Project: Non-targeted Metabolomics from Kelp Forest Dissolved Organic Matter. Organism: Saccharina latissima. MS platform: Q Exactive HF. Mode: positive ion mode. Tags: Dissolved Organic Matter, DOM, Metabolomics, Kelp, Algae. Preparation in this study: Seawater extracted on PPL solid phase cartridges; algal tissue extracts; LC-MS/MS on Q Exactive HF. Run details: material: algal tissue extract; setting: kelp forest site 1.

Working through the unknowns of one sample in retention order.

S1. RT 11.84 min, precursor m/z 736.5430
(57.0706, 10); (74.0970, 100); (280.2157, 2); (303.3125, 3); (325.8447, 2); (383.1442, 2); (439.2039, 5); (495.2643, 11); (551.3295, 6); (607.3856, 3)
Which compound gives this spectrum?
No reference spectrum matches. Formula: undetermined. Small ions: 74.0970 C4H12N+, 57.0706 C4H9+.

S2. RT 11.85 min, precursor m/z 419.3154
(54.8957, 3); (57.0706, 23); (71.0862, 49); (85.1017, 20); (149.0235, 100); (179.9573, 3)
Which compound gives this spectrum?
Ion C26H43O4+, likely [M+H]+ of C26H42O4; structure open. Class: Benzene and substituted derivatives.
Candidates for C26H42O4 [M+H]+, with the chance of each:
Diisononyl phthalate, CC(C)CCCCCCOC(=O)c1ccccc1C(=O)OCCCCCCC(C)C: 30%
Bis(3,5,5-trimethylhexyl) phthalate, CC(CCOC(=O)c1ccccc1C(=O)OCCC(C)CC(C)(C)C)CC(C)(C)C: 5%
bis(2,4-dimethylheptyl) benzene-1,2-dicarboxylate, CCCC(C)CC(C)COC(=O)c1ccccc1C(=O)OCC(C)CC(C)CCC: 3%
not listed: 62%
Peaks:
57.0706 C4H9+
71.0862 C5H11+
85.1017 C6H13+
149.0235 C8H5O3+

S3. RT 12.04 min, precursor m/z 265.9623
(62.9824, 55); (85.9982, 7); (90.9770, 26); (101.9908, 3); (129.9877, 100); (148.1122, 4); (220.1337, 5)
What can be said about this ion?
Likely inorganic or metal-containing ion.

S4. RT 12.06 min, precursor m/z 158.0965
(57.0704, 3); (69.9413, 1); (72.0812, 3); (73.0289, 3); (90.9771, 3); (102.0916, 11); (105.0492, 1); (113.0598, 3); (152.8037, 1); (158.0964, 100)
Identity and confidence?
Ion formula probably C11H12N+. May be an in-source fragment.

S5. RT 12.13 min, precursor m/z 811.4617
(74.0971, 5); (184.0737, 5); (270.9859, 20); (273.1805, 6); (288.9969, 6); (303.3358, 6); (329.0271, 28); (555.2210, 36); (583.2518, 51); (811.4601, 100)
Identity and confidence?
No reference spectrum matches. Formula: undetermined. Small ions: 74.0971 C4H12N+.

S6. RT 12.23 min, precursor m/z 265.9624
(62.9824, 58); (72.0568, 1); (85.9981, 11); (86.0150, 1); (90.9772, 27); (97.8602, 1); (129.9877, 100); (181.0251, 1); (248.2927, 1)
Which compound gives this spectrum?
Likely inorganic or metal-containing ion.

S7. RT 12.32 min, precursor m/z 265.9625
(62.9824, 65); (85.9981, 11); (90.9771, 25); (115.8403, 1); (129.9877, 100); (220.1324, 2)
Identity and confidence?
Likely inorganic or metal-containing ion.

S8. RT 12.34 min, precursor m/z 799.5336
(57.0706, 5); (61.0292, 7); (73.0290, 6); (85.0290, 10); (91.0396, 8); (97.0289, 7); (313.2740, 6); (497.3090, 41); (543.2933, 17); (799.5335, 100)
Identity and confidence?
Ion C45H76NaO10+, likely [M+Na]+ of C45H76O10; structure open.
Peaks:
57.0706 C4H9+
61.0292 C2H5O2+
73.0290 C3H5O2+
85.0290 C4H5O2+
91.0396 C3H7O3+
97.0289 C5H5O2+
313.2740 C19H37O3+
497.3090 C25H46NaO8+
543.2933 C29H44NaO8+
799.5335 precursor

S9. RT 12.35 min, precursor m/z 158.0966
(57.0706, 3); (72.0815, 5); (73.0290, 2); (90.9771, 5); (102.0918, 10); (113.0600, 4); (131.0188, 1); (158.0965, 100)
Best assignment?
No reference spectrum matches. Formula: undetermined. Small ions: 57.0706 C4H9+.

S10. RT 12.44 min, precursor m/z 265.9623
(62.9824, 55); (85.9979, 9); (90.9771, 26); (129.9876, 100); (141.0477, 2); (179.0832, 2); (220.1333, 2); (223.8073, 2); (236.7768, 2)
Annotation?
Likely inorganic or metal-containing ion.

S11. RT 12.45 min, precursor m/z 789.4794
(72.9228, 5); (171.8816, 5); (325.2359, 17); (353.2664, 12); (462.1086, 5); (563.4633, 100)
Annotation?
A weak lead: SQDG 30:0, C39H74O12S, [M+Na]+.
Peaks:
325.2359 C17H34NaO4+
353.2664 C19H38NaO4+

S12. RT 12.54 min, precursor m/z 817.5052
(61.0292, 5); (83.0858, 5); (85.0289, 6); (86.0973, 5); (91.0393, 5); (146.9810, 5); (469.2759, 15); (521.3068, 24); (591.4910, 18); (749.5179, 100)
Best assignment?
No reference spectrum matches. Formula: undetermined. Small ions: 85.0289 C4H5O2+, 83.0858 C6H11+.

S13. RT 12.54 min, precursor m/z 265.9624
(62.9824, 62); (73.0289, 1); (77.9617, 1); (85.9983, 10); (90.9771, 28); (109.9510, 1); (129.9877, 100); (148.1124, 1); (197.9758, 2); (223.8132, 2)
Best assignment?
Likely inorganic or metal-containing ion.

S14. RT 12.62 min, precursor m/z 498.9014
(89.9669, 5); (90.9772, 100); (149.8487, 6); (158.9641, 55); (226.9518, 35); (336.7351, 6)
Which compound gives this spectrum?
Likely salt cluster ion: C7H3O10F6Na6+.

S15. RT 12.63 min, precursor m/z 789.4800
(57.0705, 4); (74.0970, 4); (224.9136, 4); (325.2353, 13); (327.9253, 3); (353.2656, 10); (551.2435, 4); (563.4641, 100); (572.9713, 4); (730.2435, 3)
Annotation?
Ion C39H74NaO12S+, likely [M+Na]+ of C39H74O12S; structure open. Class: Glycerolipids. A better scan would help confirm this.
Peaks:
325.2353 C17H34NaO4+
